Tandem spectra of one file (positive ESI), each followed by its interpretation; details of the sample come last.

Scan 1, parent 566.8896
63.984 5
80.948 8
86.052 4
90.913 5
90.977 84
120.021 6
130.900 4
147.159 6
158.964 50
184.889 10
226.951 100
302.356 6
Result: Likely inorganic or metal-containing ion. Confidence 0.80. RT 9.0 min.

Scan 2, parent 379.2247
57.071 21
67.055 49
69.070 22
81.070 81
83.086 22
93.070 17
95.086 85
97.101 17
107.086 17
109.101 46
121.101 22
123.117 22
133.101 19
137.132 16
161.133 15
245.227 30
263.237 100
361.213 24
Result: Low-mass fragments fit 161.133 C12H17+, 137.132 C10H17+, 133.101 C10H13+, 123.117 C9H15+, 121.101 C9H13+, 109.101 C8H13+, 107.086 C8H11+, 97.101 C7H13+, 95.086 C7H11+, 93.070 C7H9+, 83.086 C6H11+, 81.070 C6H9+, 69.070 C5H9+, 67.055 C5H7+. Tentative formulas, best first: C23H32NaO3+ 0.11. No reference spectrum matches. RT 5.3 min.

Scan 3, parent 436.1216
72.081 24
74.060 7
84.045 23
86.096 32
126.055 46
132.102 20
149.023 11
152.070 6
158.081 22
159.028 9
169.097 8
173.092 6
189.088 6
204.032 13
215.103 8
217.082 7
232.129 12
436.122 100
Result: Low-mass fragments fit 173.092 C7H13N2O3+, 169.097 C8H13N2O2+, 158.081 C7H12NO3+, 152.070 C8H10NO2+, 132.102 C6H14NO2+, 126.055 C6H8NO2+, 86.096 C5H12N+, 84.045 C4H6NO+, 74.060 C3H8NO+, 72.081 C4H10N+. Formula: undetermined. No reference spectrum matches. RT 0.4 min.

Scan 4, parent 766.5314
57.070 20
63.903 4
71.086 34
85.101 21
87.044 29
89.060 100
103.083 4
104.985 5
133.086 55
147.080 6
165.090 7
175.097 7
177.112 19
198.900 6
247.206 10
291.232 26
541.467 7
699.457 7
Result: [M+NH4]+ of C39H72O13; a weak lead is CCCCCCCCCc1ccc(OCCOCCOCCOCCOCCOCCOCCOCCOCCOCCOCCOCCO)cc1 or something close to it. Class: Phenol ethers. Confidence 0.53. RT 6.8 min.
Assigned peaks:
57.070: C4H9+
71.086: C5H11+
85.101: C6H13+
87.044: C4H7O2+
89.060: C4H9O2+
133.086: C6H13O3+
147.080: C10H11O+
165.090: C10H13O2+
175.097: C8H15O4+
177.112: C8H17O4+
247.206: C17H27O+
291.232: C19H31O2+
Possible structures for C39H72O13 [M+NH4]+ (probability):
CCCCCCCCCc1ccc(OCCOCCOCCOCCOCCOCCOCCOCCOCCOCCOCCOCCO)cc1 34%
CCCCCCC(C)(C)c1ccc(OCCOCCOCCOCCOCCOCCOCCOCCOCCOCCOCCOCCO)cc1 10%
CCC(C)CCC(CC)c1ccc(OCCOCCOCCOCCOCCOCCOCCOCCOCCOCCOCCOCCO)cc1 6%
CCCCC(CCCC)c1ccc(OCCOCCOCCOCCOCCOCCOCCOCCOCCOCCOCCOCCO)cc1 3%
none of these 47%

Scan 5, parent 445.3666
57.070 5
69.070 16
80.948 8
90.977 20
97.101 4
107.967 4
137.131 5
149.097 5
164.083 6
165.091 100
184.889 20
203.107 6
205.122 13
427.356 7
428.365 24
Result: Likely formula C29H48O3 ([M+H]+, ion C29H49O3+). Class: Prenol lipids. This scan alone may not settle the call. Confidence 0.72. RT 8.6 min.
Assigned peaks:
57.070: C4H9+
69.070: C5H9+
97.101: C7H13+
165.091: C10H13O2+
203.107: C13H15O2+
205.122: C13H17O2+
427.356: C29H47O2+
428.365: C29H48O2+•
Possible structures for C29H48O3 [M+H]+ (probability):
Cc1c(C)c2c(c(C)c1O)CC(=O)C(C)(CCCC(C)CCCC(C)CCCC(C)C)O2 13%
Cc1c(C)c2c(c(C)c1O)CCC(C)(CCCC(C)CCCC(C)CCCC1(C)CO1)O2 (in silico) 5%
none of these 82%

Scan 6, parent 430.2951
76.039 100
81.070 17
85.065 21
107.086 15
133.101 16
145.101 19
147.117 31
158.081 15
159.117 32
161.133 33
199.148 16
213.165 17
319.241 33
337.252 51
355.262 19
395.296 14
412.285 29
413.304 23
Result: Likely glycohyocholic acid, CC(CCC(=O)NCC(=O)O)C1CCC2C3C(O)C(O)C4CC(O)CCC4(C)C3CCC12C (C26H43NO6, [M+H-2H2O]+). Class: Steroids and steroid derivatives. Confidence 0.85. RT 4.2 min.
Assigned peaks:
76.039: C2H6NO2+
81.070: C6H9+
85.065: C5H9O+
107.086: C8H11+
133.101: C10H13+
145.101: C11H13+
147.117: C11H15+
158.081: C7H12NO3+ (piece *C(C)CCC(=O)NCC(=O)O)
159.117: C12H15+
161.133: C12H17+
199.148: C15H19+
213.165: C16H21+
337.252: C24H33O+
355.262: C24H35O2+
412.285: C26H38NO3+
Possible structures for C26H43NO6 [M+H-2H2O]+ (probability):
glycohyocholic acid, CC(CCC(=O)NCC(=O)O)C1CCC2C3C(O)C(O)C4CC(O)CCC4(C)C3CCC12C 85%
none of these 15%

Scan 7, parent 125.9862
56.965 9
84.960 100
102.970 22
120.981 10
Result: Likely calcium adduct ion: CaC3H4NO2+. Confidence 0.65. RT 4.0 min.

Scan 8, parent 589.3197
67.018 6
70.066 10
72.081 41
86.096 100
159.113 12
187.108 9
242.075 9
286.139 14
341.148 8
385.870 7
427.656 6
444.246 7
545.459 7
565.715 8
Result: Low-mass fragments fit 159.113 C7H15N2O2+, 86.096 C5H12N+, 72.081 C4H10N+, 70.066 C4H8N+, 67.018 C4H3O+. Formula: undetermined. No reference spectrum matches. RT 2.5 min.

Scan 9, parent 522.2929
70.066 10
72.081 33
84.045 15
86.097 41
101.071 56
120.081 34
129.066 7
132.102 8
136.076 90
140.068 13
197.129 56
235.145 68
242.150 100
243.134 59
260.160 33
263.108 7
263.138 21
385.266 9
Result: Low-mass fragments fit 136.076 C8H10NO+, 132.102 C6H14NO2+, 129.066 C5H9N2O2+, 120.081 C8H10N+, 101.071 C4H9N2O+, 86.097 C5H12N+, 84.045 C4H6NO+, 72.081 C4H10N+, 70.066 C4H8N+. Formula: undetermined. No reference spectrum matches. RT 2.7 min.

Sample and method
Source: Mus musculus
MS platform: Q Exactive
Preparation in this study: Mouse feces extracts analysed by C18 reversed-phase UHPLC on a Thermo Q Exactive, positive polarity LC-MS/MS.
This injection: medium: high-fat diet; material: feces; genotype: Fpr1 knockout
Data set: SEED - Fpr1
